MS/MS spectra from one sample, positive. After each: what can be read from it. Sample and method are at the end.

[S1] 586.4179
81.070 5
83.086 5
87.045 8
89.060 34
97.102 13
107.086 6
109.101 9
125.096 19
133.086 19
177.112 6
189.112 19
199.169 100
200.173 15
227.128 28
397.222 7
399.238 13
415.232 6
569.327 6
Likely CCCCCCCCCC(=O)OCCOCCOCCOCCOCCOCCOCCOCCOCCO (C28H56O11, [M+NH4]+). Estimated probability 0.73. Observed at 307 s.
Peak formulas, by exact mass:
- 81.070: C6H9+
- 83.086: C6H11+
- 87.045: C4H7O2+
- 89.060: C4H9O2+ from *CCOCCO
- 97.102: C7H13+
- 107.086: C8H11+
- 109.101: C8H13+
- 125.096: C8H13O+
- 133.086: C6H13O3+ from *CCOCCOCCO
- 177.112: C8H17O4+ from *CCOCCOCCOCCO
- 189.112: C9H17O4+
- 199.169: C12H23O2+ from *CCOC(=O)CCCCCCCCC
- 227.128: C12H19O4+
Ranked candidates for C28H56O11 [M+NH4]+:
- CCCCCCCCCC(=O)OCCOCCOCCOCCOCCOCCOCCOCCOCCO 73%
- other 27%

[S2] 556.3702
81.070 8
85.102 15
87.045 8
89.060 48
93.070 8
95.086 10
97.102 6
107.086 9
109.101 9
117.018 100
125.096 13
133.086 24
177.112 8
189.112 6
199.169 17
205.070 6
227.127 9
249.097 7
Ranked ion formulas (unconfirmed): C26H54NO11+ 0.19. By mass alone: 133.086 C6H13O3+, 125.096 C8H13O+, 117.018 C4H5O4+, 109.101 C8H13+, 107.086 C8H11+, 97.102 C7H13+, 95.086 C7H11+, 93.070 C7H9+, 89.060 C4H9O2+, 87.045 C4H7O2+, 85.102 C6H13+, 81.070 C6H9+. Observed at 307 s.

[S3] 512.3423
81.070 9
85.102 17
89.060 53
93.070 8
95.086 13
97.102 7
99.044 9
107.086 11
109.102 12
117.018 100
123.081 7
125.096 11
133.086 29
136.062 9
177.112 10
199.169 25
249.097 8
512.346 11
Tentative composition C24H50NO10+. Estimated probability 0.56. Observed at 307 s.
Peak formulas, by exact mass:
- 81.070: C6H9+
- 85.102: C6H13+
- 89.060: C4H9O2+
- 93.070: C7H9+
- 95.086: C7H11+
- 97.102: C7H13+
- 99.044: C5H7O2+
- 107.086: C8H11+
- 109.102: C8H13+
- 117.018: C4H5O4+
- 123.081: C8H11O+
- 125.096: C8H13O+
- 133.086: C6H13O3+
- 177.112: C8H17O4+
- 199.169: C12H23O2+
- 249.097: C10H17O7+
- 512.346: precursor
Ranked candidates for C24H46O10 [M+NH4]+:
- CCCCCCCCCCOCCOCCOCCOCCOCCOCCOC(=O)C(=O)O (in silico) 15%
- other 85%

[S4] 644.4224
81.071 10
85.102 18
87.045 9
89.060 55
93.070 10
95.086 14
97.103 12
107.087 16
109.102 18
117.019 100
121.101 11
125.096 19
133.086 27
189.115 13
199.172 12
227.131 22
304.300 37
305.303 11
Ranked ion formulas (unconfirmed): C30H62NO13+ 0.70. If right, neutral C30H58O13, [M+NH4]+. Assuming C30H62NO13+: main product ions: 304.300 C21H38N+, 133.086 C6H13O3+, 125.096 C8H13O+, 121.101 C9H13+, 117.019 C4H5O4+, 109.102 C8H13+, 95.086 C7H11+, 93.070 C7H9+, 89.060 C4H9O2+, 87.045 C4H7O2+, 85.102 C6H13+, 81.071 C6H9+. Observed at 307 s.

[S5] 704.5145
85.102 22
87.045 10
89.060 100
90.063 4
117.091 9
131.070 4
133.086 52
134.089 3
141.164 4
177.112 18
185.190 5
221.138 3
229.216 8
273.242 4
[M+NH4]+ of C34H70O13; a weak lead is CCCCCCCCCCOCCOCCOCCOCCOCCOCCOCCOCCOCCOCCOCCOCCO or something close to it. Likely class: Organooxygen compounds. Estimated probability 0.54. Observed at 311 s.
Peak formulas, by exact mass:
- 85.102: C6H13+
- 87.045: C4H7O2+
- 89.060: C4H9O2+
- 117.091: C6H13O2+
- 133.086: C6H13O3+
- 177.112: C8H17O4+
- 185.190: C12H25O+
- 229.216: C14H29O2+
- 273.242: C16H33O3+
Ranked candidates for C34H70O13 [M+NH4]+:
- CCCCCCCCCCOCCOCCOCCOCCOCCOCCOCCOCCOCCOCCOCCOCCO 54%
- other 46%

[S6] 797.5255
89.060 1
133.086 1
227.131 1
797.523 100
Ion C38H78NaO15+, likely [M+Na]+ of C38H78O15; structure open. This ion alone may not settle the call. Estimated probability 0.76. Observed at 311 s.
Peak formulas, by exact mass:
- 89.060: C4H9O2+
- 133.086: C6H13O3+
- 797.523: precursor

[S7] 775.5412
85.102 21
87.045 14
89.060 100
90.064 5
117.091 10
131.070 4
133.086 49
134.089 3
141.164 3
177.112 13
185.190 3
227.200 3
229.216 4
Tentative composition C38H79O15+. Likely class: Organooxygen compounds. Estimated probability 0.82. Observed at 312 s.
Peak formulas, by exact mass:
- 85.102: C6H13+
- 87.045: C4H7O2+
- 89.060: C4H9O2+
- 117.091: C6H13O2+
- 131.070: C6H11O3+
- 133.086: C6H13O3+
- 177.112: C8H17O4+

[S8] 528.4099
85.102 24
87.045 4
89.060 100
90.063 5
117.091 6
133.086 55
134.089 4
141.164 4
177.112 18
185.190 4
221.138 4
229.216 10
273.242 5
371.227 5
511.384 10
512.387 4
[M+NH4]+ of C26H54O9; a weak lead is CCCCCCCCCCOCCOCCOCCOCCOCCOCCOCCOCCO or something close to it. Estimated probability 0.57. Observed at 313 s.
Peak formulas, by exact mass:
- 85.102: C6H13+
- 89.060: C4H9O2+
- 117.091: C6H13O2+
- 133.086: C6H13O3+
- 141.164: C10H21+
- 177.112: C8H17O4+
- 185.190: C12H25O+
- 229.216: C14H29O2+
- 273.242: C16H33O3+
- 371.227: C16H35O9+ (C10H23N lost)
- 511.384: C26H55O9+ (NH3 lost)
Ranked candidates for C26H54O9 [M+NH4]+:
- CCCCCCCCCCOCCOCCOCCOCCOCCOCCOCCOCCO 57%
- other 43%

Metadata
Listed for the study as a whole: Homo sapiens, environmental samples
Acquired on: Orbitrap (Q-Exactive)
Study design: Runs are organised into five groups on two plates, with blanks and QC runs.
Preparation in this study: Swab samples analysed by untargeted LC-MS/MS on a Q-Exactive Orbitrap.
Run details: material: swab
